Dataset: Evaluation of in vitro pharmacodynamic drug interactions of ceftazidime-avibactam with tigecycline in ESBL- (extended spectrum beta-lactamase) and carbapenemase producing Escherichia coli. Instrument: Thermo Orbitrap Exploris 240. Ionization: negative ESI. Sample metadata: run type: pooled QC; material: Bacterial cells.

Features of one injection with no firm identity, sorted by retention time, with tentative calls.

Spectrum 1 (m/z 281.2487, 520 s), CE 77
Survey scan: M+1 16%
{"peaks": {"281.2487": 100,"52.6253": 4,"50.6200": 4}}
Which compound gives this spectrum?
Composition C18H33O2-; not identified further. A better scan would help confirm this.

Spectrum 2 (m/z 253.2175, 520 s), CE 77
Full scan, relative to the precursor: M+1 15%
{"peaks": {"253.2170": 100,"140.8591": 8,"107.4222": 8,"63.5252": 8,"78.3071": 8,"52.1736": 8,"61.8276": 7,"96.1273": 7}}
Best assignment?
Ion formula probably C16H29O2-. A better scan would help confirm this.

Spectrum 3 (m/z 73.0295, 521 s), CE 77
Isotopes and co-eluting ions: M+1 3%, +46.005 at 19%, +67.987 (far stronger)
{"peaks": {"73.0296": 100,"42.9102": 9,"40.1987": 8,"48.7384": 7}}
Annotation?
Composition C3H5O2-; not identified further. A better scan would help confirm this.

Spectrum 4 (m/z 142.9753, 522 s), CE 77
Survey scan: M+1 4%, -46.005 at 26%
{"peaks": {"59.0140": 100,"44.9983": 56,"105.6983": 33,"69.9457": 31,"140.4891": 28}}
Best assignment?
Reads as salt cluster ion (C3H4O4K-). A better scan would help confirm this.

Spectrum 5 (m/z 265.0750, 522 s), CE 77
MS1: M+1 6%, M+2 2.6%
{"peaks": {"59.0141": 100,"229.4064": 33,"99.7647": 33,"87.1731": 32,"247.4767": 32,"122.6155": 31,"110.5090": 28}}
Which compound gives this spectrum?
Composition C10H17O6S-; not identified further. A better scan would help confirm this. Some main peaks are unassigned, so the spectrum may be mixed.

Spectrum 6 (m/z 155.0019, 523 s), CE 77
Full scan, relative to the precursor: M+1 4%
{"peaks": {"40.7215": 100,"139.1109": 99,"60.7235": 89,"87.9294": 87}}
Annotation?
Ion formula probably C3H7O5S-. A better scan would help confirm this. Some main peaks are unassigned, so the spectrum may be mixed.

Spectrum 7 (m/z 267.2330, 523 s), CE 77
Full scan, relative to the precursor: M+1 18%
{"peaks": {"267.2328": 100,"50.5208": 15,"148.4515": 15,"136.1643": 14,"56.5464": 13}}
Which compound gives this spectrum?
Ion formula probably C17H31O2-. A better scan would help confirm this.

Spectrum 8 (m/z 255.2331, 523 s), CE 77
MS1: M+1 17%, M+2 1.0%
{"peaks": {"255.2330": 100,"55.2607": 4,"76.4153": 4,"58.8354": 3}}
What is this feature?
Composition C16H31O2-; not identified further. A better scan would help confirm this.

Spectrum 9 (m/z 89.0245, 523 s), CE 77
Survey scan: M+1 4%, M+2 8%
{"peaks": {"89.0246": [100, "precursor"],"43.0189": [34, "C2H3O- (loss of CH2O2)"],"58.0862": 4,"53.4260": 3}}
Identity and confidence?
Composition C3H5O3-; not identified further. A better scan would help confirm this.

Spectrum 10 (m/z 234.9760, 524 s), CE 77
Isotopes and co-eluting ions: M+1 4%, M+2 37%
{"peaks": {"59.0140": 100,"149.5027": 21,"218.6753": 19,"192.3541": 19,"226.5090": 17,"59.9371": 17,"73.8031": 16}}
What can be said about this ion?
Likely inorganic or metal-containing ion. A better scan would help confirm this.

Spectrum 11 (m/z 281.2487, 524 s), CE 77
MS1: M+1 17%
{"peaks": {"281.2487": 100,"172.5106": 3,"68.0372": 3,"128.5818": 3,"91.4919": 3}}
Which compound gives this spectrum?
Composition C18H33O2-; not identified further. A better scan would help confirm this.

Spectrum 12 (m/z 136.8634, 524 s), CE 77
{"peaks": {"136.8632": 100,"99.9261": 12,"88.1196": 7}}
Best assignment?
Likely inorganic or metal-containing ion. A better scan would help confirm this. The spectrum may be mixed.

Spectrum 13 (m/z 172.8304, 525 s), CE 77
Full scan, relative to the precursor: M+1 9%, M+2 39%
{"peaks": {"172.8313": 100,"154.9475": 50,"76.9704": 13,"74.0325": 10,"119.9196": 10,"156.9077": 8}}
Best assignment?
Likely inorganic or metal-containing ion.

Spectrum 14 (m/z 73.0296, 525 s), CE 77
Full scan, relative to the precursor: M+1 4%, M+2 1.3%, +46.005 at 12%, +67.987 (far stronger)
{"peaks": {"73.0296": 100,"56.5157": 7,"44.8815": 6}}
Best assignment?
Ion formula probably C3H5O2-. A better scan would help confirm this.

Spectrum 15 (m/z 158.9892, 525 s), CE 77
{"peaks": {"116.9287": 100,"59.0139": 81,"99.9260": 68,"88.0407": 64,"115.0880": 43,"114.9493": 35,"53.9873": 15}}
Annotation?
Unknown. The spectrum may be mixed.

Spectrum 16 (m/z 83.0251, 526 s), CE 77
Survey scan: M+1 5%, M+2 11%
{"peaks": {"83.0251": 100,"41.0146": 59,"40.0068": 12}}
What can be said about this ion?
C3H3N2O-; most likely C3H4N2O as [M-H]-. No structure assigned.
Structure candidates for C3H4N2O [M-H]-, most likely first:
N-cyanoacetamide, CC(=O)NC#N, p=45%
none of these, p=55%

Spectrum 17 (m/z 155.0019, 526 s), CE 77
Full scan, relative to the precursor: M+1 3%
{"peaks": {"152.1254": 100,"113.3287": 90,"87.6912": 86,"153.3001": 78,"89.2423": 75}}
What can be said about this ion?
Ion formula probably C3H7O5S-. A better scan would help confirm this. Some main peaks are unassigned, so the spectrum may be mixed.

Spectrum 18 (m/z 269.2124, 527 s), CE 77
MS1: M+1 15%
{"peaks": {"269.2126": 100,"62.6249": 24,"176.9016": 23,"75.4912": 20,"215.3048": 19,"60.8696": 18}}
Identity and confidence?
Ion formula probably C16H29O3-. A better scan would help confirm this.

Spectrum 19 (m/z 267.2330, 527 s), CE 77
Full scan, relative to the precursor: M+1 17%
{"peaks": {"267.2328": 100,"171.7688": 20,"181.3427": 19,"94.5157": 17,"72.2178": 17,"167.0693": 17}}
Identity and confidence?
Ion formula probably C17H31O2-. A better scan would help confirm this.

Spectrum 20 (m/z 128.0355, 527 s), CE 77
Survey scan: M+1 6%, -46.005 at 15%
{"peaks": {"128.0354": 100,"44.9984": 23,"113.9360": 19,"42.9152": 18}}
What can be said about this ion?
Composition C5H6NO3-; not identified further.

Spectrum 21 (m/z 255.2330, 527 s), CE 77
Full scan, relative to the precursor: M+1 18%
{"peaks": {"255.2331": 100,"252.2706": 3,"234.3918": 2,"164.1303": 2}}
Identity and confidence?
Composition C16H31O2-; not identified further. A better scan would help confirm this.

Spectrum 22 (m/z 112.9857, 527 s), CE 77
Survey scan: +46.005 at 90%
{"peaks": {"68.9959": [100, "CF3- (loss of CO2)"],"44.9984": 50,"73.1696": 14,"48.5344": 13}}
What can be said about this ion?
[M-H]- of C2HF3O2, probably Trifluoroacetic acid, O=C(O)C(F)(F)F. Likely class: Carboxylic acids and derivatives.
Structure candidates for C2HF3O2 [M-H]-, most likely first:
Trifluoroacetic acid, O=C(O)C(F)(F)F, p=81%
none of these, p=19%
